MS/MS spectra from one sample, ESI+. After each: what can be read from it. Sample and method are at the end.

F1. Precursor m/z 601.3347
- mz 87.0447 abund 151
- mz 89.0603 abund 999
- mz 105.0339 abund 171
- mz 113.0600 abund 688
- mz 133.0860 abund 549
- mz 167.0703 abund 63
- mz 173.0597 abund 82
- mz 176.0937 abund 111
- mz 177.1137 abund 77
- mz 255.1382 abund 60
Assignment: Low-mass fragments fit 89.0603 C4H9O2+, 87.0447 C4H7O2+. Tentative formulas, best first: C34H49O9+ (score 0.25, explains 86%). RT 642 s.

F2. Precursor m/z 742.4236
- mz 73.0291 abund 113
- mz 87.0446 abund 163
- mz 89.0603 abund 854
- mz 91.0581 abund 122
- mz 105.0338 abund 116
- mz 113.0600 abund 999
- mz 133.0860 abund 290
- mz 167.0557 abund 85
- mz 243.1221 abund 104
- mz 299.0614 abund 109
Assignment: Low-mass fragments fit 89.0603 C4H9O2+, 87.0446 C4H7O2+, 73.0291 C3H5O2+. RT 643 s.

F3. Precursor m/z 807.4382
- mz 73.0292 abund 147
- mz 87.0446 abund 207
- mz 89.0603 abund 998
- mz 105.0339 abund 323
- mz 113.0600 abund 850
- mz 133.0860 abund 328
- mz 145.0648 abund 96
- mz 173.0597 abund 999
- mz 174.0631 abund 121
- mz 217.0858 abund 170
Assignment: Low-mass fragments fit 89.0603 C4H9O2+, 87.0446 C4H7O2+, 73.0292 C3H5O2+. RT 643 s.

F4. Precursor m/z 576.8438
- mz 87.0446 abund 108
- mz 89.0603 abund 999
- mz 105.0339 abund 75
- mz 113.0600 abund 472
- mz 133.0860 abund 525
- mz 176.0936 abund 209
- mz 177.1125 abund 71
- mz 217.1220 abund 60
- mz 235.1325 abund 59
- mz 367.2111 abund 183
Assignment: Low-mass fragments fit 89.0603 C4H9O2+, 87.0446 C4H7O2+. RT 643 s.

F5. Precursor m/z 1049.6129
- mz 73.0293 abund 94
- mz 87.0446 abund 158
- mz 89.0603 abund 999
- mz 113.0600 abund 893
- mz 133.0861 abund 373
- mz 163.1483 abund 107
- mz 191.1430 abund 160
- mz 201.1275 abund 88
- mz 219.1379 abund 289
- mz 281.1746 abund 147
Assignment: Low-mass fragments fit 89.0603 C4H9O2+, 87.0446 C4H7O2+, 73.0293 C3H5O2+. RT 644 s.

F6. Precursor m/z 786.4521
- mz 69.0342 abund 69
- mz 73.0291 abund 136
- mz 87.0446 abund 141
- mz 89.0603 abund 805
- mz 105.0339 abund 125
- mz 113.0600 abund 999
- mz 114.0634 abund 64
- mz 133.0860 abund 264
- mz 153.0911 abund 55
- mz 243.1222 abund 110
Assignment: Low-mass fragments fit 89.0603 C4H9O2+, 87.0446 C4H7O2+, 73.0291 C3H5O2+. RT 645 s.

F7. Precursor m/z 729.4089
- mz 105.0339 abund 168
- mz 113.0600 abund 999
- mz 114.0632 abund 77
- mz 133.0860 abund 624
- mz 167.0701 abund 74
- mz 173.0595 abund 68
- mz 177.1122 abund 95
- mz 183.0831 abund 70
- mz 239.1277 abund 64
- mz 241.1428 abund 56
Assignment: Tentative formulas, best first: C37H61O14+ (score 0.25, explains 89%). RT 646 s.

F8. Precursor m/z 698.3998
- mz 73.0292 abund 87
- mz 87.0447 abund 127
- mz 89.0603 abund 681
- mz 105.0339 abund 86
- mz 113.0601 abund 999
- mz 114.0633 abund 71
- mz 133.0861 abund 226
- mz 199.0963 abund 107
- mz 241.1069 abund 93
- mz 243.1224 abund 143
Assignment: Low-mass fragments fit 89.0603 C4H9O2+, 87.0447 C4H7O2+, 73.0292 C3H5O2+. Tentative formulas, best first: C32H60NO15+ (score 0.08, explains 96%). RT 647 s.

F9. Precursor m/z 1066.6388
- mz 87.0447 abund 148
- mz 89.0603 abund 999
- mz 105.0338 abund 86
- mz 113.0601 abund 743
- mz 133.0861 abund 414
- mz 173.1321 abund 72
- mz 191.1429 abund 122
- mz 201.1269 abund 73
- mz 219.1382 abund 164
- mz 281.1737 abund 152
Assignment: Low-mass fragments fit 89.0603 C4H9O2+, 87.0447 C4H7O2+. RT 647 s.

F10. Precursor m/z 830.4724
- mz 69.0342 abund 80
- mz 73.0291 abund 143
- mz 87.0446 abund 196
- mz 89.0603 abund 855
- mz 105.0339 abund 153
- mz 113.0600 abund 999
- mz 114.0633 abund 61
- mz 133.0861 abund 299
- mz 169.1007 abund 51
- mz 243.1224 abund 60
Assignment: Low-mass fragments fit 89.0603 C4H9O2+, 87.0446 C4H7O2+, 73.0291 C3H5O2+. RT 647 s.

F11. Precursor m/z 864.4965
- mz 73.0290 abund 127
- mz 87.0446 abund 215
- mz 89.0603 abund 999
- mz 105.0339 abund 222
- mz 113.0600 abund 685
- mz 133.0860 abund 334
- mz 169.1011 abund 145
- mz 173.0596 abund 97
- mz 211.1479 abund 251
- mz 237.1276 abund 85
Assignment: Low-mass fragments fit 89.0603 C4H9O2+, 87.0446 C4H7O2+, 73.0290 C3H5O2+. RT 648 s.

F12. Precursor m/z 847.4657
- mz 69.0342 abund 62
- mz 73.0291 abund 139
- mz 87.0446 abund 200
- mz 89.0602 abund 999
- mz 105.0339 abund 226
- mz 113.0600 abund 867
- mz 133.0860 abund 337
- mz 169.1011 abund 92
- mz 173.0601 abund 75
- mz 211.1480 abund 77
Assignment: Tentative composition C42H71O17+. RT 649 s.
Peak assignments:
- 211.1480: C16H19+
- 169.1011: C13H13+
- 113.0600: C6H9O2+
- 105.0339: C7H5O+
- 89.0602: C4H9O2+
- 87.0446: C4H7O2+
- 73.0291: C3H5O2+
- 69.0342: C4H5O+

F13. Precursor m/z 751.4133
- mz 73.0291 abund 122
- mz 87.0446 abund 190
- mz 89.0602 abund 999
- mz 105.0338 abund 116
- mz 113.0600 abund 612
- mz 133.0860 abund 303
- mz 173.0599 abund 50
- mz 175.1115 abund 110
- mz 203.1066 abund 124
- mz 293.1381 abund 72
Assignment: Low-mass fragments fit 89.0602 C4H9O2+, 87.0446 C4H7O2+, 73.0291 C3H5O2+. Tentative formulas, best first: C36H63O16+ (score 0.21, explains 94%). RT 649 s.

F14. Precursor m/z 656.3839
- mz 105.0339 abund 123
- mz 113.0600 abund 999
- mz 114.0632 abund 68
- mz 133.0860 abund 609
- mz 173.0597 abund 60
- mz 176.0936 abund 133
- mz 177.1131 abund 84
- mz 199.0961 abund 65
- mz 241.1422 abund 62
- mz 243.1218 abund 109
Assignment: Tentative formulas, best first: C30H58NO14+ (score 0.26, explains 93%). RT 650 s.

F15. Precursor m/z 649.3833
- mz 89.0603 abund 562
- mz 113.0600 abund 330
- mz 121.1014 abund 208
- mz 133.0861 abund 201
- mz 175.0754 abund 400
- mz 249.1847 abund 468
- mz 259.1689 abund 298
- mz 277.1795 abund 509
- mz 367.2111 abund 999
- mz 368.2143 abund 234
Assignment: Low-mass fragments fit 89.0603 C4H9O2+. RT 650 s.

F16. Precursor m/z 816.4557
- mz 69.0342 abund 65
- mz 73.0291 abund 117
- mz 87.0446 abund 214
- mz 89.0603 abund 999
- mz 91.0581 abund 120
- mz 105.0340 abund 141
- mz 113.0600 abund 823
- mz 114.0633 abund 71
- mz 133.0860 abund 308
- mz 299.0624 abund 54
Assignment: Low-mass fragments fit 89.0603 C4H9O2+, 87.0446 C4H7O2+, 73.0291 C3H5O2+. RT 650 s.

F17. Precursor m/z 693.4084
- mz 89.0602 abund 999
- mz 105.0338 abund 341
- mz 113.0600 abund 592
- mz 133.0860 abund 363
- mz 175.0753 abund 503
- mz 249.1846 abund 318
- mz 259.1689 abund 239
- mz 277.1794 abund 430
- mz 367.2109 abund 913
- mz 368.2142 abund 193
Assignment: Low-mass fragments fit 89.0602 C4H9O2+. Tentative formulas, best first: C34H61O14+ (score 0.11, explains 100%). RT 651 s.

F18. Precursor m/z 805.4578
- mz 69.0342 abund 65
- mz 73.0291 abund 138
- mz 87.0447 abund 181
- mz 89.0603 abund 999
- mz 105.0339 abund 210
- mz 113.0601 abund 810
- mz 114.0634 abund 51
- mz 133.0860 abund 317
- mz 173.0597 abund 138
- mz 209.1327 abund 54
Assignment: Low-mass fragments fit 89.0603 C4H9O2+, 87.0447 C4H7O2+, 73.0291 C3H5O2+. RT 651 s.

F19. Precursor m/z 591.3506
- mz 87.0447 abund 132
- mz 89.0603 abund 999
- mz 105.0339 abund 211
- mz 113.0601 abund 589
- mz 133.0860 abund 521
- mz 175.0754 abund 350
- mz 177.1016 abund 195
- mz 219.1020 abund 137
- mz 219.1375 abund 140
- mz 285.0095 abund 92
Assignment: Low-mass fragments fit 89.0603 C4H9O2+, 87.0447 C4H7O2+. RT 652 s.

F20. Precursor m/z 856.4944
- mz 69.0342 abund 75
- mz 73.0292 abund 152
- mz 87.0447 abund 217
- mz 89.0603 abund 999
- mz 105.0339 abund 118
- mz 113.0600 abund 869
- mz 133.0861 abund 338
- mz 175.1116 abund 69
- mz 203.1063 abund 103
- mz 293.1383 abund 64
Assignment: Low-mass fragments fit 89.0603 C4H9O2+, 87.0447 C4H7O2+, 73.0292 C3H5O2+. RT 652 s.

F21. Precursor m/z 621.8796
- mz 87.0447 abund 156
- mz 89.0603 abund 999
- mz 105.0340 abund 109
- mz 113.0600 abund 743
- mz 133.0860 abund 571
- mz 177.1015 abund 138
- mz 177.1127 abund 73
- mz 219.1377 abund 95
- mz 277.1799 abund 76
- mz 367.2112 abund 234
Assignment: Low-mass fragments fit 89.0603 C4H9O2+, 87.0447 C4H7O2+. RT 654 s.

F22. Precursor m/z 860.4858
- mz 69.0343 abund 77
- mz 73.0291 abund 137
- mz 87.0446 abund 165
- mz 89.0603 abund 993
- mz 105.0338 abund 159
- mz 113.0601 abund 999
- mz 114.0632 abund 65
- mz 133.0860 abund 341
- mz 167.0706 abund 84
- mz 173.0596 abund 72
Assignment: Low-mass fragments fit 89.0603 C4H9O2+, 87.0446 C4H7O2+, 73.0291 C3H5O2+. RT 654 s.

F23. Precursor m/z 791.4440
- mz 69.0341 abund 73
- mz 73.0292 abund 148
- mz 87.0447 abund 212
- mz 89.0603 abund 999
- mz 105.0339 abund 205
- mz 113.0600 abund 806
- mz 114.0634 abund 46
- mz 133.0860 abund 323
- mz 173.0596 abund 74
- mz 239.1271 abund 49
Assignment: Low-mass fragments fit 89.0603 C4H9O2+, 87.0447 C4H7O2+, 73.0292 C3H5O2+. RT 654 s.

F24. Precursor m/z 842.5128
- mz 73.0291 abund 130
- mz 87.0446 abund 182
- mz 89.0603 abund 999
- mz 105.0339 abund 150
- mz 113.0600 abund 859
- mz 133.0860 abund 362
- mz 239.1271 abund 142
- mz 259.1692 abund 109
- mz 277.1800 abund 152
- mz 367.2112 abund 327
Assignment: Low-mass fragments fit 89.0603 C4H9O2+, 87.0446 C4H7O2+, 73.0291 C3H5O2+. RT 657 s.

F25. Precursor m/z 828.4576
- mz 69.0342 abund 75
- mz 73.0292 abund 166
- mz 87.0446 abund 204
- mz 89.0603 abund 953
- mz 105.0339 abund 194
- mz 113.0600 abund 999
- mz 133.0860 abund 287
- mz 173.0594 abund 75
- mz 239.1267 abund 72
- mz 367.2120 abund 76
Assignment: Low-mass fragments fit 89.0603 C4H9O2+, 87.0446 C4H7O2+, 73.0292 C3H5O2+. RT 658 s.

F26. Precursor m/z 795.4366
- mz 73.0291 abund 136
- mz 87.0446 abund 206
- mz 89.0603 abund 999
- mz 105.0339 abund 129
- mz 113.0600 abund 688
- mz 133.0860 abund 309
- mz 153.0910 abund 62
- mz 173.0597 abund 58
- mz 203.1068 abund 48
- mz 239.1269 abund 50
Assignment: Low-mass fragments fit 89.0603 C4H9O2+, 87.0446 C4H7O2+, 73.0291 C3H5O2+. RT 659 s.

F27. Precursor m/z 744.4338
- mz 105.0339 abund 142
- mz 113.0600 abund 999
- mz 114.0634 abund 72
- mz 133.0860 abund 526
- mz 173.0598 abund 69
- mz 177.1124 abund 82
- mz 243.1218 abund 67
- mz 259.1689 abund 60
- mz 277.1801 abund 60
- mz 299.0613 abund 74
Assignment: Tentative formulas, best first: C41H62NO11+ (score 0.21, explains 92%). RT 659 s.

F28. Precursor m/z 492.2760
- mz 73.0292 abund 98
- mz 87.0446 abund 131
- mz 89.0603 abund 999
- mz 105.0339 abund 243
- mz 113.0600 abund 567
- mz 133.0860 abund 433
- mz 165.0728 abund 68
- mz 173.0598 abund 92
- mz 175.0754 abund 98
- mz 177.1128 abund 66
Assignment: Low-mass fragments fit 89.0603 C4H9O2+, 87.0446 C4H7O2+, 73.0292 C3H5O2+. RT 659 s.

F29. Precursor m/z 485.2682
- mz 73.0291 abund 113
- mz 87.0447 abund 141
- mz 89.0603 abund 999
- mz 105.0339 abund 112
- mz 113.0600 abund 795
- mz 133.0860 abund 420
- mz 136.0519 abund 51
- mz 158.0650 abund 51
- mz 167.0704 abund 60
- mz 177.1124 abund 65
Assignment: Low-mass fragments fit 89.0603 C4H9O2+, 87.0447 C4H7O2+, 73.0291 C3H5O2+. RT 660 s.

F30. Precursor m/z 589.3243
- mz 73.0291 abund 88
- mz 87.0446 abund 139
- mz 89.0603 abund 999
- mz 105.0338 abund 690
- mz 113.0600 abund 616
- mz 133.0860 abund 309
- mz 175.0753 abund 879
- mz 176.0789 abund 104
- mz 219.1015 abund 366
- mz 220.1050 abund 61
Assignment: Low-mass fragments fit 89.0603 C4H9O2+, 87.0446 C4H7O2+, 73.0291 C3H5O2+. RT 660 s.

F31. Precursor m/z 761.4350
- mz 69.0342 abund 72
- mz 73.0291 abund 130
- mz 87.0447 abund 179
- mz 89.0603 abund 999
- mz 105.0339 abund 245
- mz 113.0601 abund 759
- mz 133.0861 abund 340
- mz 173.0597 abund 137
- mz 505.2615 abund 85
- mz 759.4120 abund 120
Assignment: Low-mass fragments fit 89.0603 C4H9O2+, 87.0447 C4H7O2+, 73.0291 C3H5O2+. RT 662 s.

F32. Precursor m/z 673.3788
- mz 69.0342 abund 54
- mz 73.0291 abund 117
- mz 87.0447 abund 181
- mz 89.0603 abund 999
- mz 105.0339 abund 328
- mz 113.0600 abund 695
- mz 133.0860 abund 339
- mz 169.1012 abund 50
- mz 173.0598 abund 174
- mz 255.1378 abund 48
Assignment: Low-mass fragments fit 89.0603 C4H9O2+, 87.0447 C4H7O2+, 73.0291 C3H5O2+. Tentative formulas, best first: C34H57O13+ (score 0.10, explains 94%). RT 662 s.

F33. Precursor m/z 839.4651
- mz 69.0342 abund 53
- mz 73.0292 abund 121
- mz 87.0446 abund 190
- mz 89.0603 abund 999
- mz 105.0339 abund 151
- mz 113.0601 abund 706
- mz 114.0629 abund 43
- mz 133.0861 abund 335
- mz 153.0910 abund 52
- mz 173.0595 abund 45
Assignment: Low-mass fragments fit 89.0603 C4H9O2+, 87.0446 C4H7O2+, 73.0292 C3H5O2+. RT 663 s.

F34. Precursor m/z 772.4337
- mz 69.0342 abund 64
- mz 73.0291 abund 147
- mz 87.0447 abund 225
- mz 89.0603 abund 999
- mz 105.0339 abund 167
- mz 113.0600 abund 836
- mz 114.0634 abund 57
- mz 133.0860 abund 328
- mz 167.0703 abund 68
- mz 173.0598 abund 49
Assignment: Low-mass fragments fit 89.0603 C4H9O2+, 87.0447 C4H7O2+, 73.0291 C3H5O2+. RT 663 s.

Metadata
Sample origin: Theonella swinhoei
Mass spectrometer: Q Exactive
Run details: strain: yellow chemotype
Study: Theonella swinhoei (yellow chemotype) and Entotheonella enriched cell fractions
